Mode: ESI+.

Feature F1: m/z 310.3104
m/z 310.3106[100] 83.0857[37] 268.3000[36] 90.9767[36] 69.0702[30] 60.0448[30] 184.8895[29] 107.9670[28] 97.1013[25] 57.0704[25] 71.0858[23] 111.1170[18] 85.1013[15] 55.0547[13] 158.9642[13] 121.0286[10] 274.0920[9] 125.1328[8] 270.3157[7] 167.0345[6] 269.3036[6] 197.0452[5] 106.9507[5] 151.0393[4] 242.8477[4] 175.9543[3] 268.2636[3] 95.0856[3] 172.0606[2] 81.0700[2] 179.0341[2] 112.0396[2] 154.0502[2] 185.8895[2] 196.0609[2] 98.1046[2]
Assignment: C20H40NO+; most likely C20H39NO as [M+H]+. No structure assigned. Confidence 0.72. Retention 7.7 min.
Fragment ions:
  55.0547 = C4H7+
  57.0704 = C4H9+
  60.0448 = C2H6NO+
  69.0702 = C5H9+
  71.0858 = C5H11+
  81.0700 = C6H9+
  83.0857 = C6H11+
  85.1013 = C6H13+
  95.0856 = C7H11+
  97.1013 = C7H13+
  111.1170 = C8H15+ (loss of C12H25NO)
  125.1328 = C9H17+ (loss of C11H23NO)
  268.2636 = C17H34NO+ (loss of C3H6)
  268.3000 = C18H38N+ (loss of C2H2O)
  310.3106 = precursor
Chance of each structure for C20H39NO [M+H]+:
  N-[(Z)-octadec-9-enyl]acetamide, CCCCCCCCC=CCCCCCCCCNC(C)=O (33%)
  something else (67%)

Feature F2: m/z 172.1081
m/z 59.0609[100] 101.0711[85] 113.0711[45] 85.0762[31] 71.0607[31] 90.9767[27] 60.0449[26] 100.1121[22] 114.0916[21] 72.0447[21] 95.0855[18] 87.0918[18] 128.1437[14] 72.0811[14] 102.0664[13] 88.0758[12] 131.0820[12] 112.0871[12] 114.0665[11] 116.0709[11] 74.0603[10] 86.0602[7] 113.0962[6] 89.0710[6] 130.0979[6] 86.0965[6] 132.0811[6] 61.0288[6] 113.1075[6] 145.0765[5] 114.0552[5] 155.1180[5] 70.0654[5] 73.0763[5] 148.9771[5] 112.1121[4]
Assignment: Mass differences fit C2H4O2 to 112.0871. Low-mass fragments fit 131.0820 C5H11N2O2+, 130.0979 C5H12N3O+, 116.0709 C5H10NO2+, 114.0916 C6H12NO+, 114.0665 C4H8N3O+, 114.0552 C5H8NO2+, 113.1075 C6H13N2+, 113.0962 C7H13O+, 113.0711 C5H9N2O+, 112.0871 C5H10N3+, 102.0664 C3H8N3O+, 101.0711 C4H9N2O+, 100.1121 C6H14N+, 95.0855 C7H11+, 89.0710 C3H9N2O+, 88.0758 C4H10NO+, 87.0918 C4H11N2+, 86.0965 C5H12N+, 86.0602 C4H8NO+, 85.0762 C4H9N2+, 74.0603 C3H8NO+, 72.0811 C4H10N+, 72.0447 C3H6NO+, 71.0607 C3H7N2+, 61.0288 C2H5O2+, 60.0449 C2H6NO+, 59.0609 C2H7N2+. Formula candidates: C7H14N3O2+ (91% of fragment height). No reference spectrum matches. Retention 7.7 min.

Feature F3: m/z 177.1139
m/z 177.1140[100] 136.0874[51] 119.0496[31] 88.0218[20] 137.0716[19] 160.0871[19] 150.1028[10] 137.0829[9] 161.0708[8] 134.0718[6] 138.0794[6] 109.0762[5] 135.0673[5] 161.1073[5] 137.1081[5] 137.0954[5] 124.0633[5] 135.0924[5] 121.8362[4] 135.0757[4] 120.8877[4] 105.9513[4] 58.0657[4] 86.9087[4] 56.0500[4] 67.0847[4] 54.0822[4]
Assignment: Best ion formula, uncertain: C9H13N4+. Confidence 0.67. Retention 6.4 min.
Fragment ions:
  56.0500 = C3H6N+ (loss of C6H7N3)
  58.0657 = C3H8N+ (loss of C6H5N3)
  109.0762 = C6H9N2+ (loss of C3H4N2)
  134.0718 = C7H8N3+ (loss of C2H5N)
  135.0673 = C6H7N4+ (loss of C3H6)
  135.0924 = C8H11N2+ (loss of CH2N2)
  136.0874 = C7H10N3+ (loss of C2H3N)
  137.0829 = C6H9N4+ (loss of C3H4)
  137.1081 = C8H13N2+ (loss of CN2)
  150.1028 = C8H12N3+ (loss of HCN)
  160.0871 = C9H10N3+ (loss of NH3)
  177.1140 = precursor

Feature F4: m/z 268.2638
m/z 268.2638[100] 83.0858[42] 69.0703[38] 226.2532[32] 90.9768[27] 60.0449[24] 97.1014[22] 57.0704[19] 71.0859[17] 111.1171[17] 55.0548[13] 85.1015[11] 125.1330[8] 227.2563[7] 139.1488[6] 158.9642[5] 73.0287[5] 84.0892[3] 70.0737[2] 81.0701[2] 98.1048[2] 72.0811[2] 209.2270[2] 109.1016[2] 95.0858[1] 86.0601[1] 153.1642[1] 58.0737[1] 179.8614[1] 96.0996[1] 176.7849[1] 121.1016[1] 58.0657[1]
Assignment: Best ion formula, uncertain: C17H34NO+. Confidence 0.88. Retention 7.3 min.
Fragment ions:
  55.0548 = C4H7+
  57.0704 = C4H9+
  60.0449 = C2H6NO+
  69.0703 = C5H9+ (loss of C12H25NO)
  71.0859 = C5H11+ (loss of C12H23NO)
  72.0811 = C4H10N+ (loss of C13H24O)
  81.0701 = C6H9+ (loss of C11H25NO)
  83.0858 = C6H11+ (loss of C11H23NO)
  85.1015 = C6H13+ (loss of C11H21NO)
  97.1014 = C7H13+ (loss of C10H21NO)
  111.1171 = C8H15+ (loss of C9H19NO)
  125.1330 = C9H17+ (loss of C8H17NO)
  139.1488 = C10H19+ (loss of C7H15NO)
  209.2270 = C15H29+ (loss of C2H5NO)
  226.2532 = C15H32N+ (loss of C2H2O)
  268.2638 = precursor

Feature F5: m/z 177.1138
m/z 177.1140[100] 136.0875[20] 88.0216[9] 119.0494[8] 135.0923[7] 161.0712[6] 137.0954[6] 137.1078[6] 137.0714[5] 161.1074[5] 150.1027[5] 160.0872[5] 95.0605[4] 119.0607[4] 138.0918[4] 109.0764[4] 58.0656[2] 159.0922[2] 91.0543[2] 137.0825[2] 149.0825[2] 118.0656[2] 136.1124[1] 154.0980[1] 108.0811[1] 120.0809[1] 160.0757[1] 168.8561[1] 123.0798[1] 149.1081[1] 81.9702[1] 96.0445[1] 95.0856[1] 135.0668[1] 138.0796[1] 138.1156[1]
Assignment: Best ion formula, uncertain: C9H13N4+. Confidence 0.79. Retention 7.5 min.
Fragment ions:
  58.0656 = C3H8N+ (loss of C6H5N3)
  91.0543 = C7H7+ (loss of C2H6N4)
  95.0605 = C5H7N2+ (loss of C4H6N2)
  95.0856 = C7H11+ (loss of C2H2N4)
  108.0811 = C7H10N+ (loss of C2H3N3)
  109.0764 = C6H9N2+ (loss of C3H4N2)
  118.0656 = C8H8N+ (loss of CH5N3)
  119.0607 = C7H7N2+ (loss of C2H6N2)
  120.0809 = C8H10N+ (loss of CH3N3)
  135.0668 = C6H7N4+ (loss of C3H6)
  135.0923 = C8H11N2+ (loss of CH2N2)
  136.0875 = C7H10N3+ (loss of C2H3N)
  137.0825 = C6H9N4+ (loss of C3H4)
  137.0954 = C7H11N3+•
  137.1078 = C8H13N2+ (loss of CN2)
  149.0825 = C7H9N4+ (loss of C2H4)
  150.1027 = C8H12N3+ (loss of HCN)
  160.0872 = C9H10N3+ (loss of NH3)
  177.1140 = precursor

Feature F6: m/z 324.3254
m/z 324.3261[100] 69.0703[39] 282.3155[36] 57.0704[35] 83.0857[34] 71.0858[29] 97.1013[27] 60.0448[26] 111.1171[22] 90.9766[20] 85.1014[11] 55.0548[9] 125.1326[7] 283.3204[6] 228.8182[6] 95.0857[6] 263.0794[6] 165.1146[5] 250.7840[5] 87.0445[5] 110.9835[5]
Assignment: Best ion formula, uncertain: C21H42NO+. Confidence 0.84. Retention 7.6 min.
Fragment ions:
  55.0548 = C4H7+
  57.0704 = C4H9+
  60.0448 = C2H6NO+
  69.0703 = C5H9+
  71.0858 = C5H11+
  83.0857 = C6H11+
  85.1014 = C6H13+
  95.0857 = C7H11+
  97.1013 = C7H13+
  111.1171 = C8H15+
  125.1326 = C9H17+ (loss of C12H25NO)
  282.3155 = C19H40N+ (loss of C2H2O)
  324.3261 = precursor
Chance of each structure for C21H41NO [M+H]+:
  CCCCCCCCC=CCCCCCCCCCNC(C)=O (in silico) (11%)
  something else (89%)

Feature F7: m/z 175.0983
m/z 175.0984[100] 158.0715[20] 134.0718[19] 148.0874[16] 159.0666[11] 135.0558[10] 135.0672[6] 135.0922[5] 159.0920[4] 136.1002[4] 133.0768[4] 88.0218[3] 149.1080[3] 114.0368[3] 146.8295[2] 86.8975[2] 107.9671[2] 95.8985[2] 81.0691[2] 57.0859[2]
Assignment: Best ion formula, uncertain: C9H11N4+. Confidence 0.70. Retention 6.7 min.
Fragment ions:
  81.0691 = C6H9+ (loss of C3H2N4)
  133.0768 = C8H9N2+ (loss of CH2N2)
  134.0718 = C7H8N3+ (loss of C2H3N)
  135.0672 = C6H7N4+ (loss of C3H4)
  135.0922 = C8H11N2+ (loss of CN2)
  148.0874 = C8H10N3+ (loss of HCN)
  158.0715 = C9H8N3+ (loss of NH3)
  159.0666 = C8H7N4+ (loss of CH4)
  175.0984 = precursor

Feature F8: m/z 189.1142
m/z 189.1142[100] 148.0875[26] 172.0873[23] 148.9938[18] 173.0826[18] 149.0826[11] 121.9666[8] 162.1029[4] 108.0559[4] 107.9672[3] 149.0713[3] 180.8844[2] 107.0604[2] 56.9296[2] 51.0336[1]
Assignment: Best ion formula, uncertain: C10H13N4+. A better scan would help confirm this. Confidence 0.69. Retention 6.5 min.
Fragment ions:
  107.0604 = C6H7N2+ (loss of C4H6N2)
  108.0559 = C5H6N3+ (loss of C5H7N)
  148.0875 = C8H10N3+ (loss of C2H3N)
  149.0826 = C7H9N4+ (loss of C3H4)
  162.1029 = C9H12N3+ (loss of HCN)
  172.0873 = C10H10N3+ (loss of NH3)
  173.0826 = C9H9N4+ (loss of CH4)
  189.1142 = precursor

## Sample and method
Organism: Mus musculus
Acquired on: Q Exactive
Time: 10 weeks
Material: blood plasma
Title: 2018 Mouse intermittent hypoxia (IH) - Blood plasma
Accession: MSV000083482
